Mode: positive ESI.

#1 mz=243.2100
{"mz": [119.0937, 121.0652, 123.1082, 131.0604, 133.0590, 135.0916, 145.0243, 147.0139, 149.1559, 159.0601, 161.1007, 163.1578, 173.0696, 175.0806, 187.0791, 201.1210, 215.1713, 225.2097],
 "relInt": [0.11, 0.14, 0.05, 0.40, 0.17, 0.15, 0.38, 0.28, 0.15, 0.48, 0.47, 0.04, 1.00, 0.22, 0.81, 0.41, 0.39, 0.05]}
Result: Best ion formula, uncertain: C18H27+. May be an in-source fragment. Some main peaks are unassigned, so the spectrum may be mixed. Retention 673 s.

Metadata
Source: Mus musculus
Instrument: LTQ Orbitrap Velos
Study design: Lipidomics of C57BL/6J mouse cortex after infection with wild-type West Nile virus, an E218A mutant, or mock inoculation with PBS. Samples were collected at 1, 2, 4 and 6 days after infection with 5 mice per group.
Material: brain cortex
Strain: C57BL/6J
Method: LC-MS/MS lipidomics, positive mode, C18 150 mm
Treatment: mock (PBS)
Extract: MPLEx chloroform/methanol, lipid phase
Time: 1 days
Title: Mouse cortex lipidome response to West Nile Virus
Tags: omics, lipidomics, WNV
